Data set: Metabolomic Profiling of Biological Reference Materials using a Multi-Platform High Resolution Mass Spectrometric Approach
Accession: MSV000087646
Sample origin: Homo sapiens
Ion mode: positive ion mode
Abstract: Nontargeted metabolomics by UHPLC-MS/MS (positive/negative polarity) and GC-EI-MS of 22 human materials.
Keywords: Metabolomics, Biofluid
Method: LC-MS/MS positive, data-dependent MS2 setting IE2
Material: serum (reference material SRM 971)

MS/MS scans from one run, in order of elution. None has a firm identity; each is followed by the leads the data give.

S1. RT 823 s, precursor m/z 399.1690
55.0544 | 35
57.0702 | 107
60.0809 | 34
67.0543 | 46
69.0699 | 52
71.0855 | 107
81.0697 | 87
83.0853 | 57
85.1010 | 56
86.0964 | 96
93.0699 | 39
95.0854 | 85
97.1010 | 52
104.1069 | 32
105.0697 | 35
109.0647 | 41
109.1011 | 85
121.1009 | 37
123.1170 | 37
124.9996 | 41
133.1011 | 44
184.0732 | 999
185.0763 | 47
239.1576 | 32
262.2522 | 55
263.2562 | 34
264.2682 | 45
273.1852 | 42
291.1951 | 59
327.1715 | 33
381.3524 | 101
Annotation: Low-mass fragments fit 109.1011 C8H13+, 97.1010 C7H13+, 95.0854 C7H11+, 86.0964 C5H12N+, 85.1010 C6H13+, 83.0853 C6H11+, 81.0697 C6H9+, 71.0855 C5H11+, 69.0699 C5H9+, 57.0702 C4H9+.

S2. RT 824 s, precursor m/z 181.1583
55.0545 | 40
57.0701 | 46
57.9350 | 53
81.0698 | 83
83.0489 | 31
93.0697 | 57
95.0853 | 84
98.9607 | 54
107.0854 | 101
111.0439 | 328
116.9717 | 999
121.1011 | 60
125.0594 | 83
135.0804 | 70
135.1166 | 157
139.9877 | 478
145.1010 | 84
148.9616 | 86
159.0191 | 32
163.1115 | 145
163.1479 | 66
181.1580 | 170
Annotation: Ion formula C12H21O+; adduct and structure open. Much of the strong signal is not assigned to this ion.

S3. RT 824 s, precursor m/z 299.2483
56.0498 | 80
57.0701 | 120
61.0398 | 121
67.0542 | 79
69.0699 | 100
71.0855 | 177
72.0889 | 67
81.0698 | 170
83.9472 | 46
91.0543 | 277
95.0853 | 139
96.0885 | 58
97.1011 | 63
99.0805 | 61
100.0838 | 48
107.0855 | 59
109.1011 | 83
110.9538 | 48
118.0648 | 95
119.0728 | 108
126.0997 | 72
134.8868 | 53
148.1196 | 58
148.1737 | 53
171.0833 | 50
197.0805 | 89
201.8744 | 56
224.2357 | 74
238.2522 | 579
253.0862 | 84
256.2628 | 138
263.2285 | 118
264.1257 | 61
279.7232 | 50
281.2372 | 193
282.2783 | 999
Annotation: Precursor loses H2O to 281.2372, 2 H2O to 263.2285. Low-mass fragments fit 118.0648 C8H8N+, 109.1011 C8H13+, 107.0855 C8H11+, 99.0805 C6H11O+, 97.1011 C7H13+, 95.0853 C7H11+, 91.0543 C7H7+, 81.0698 C6H9+, 71.0855 C5H11+, 69.0699 C5H9+, 67.0542 C5H7+, 57.0701 C4H9+, 56.0498 C3H6N+.
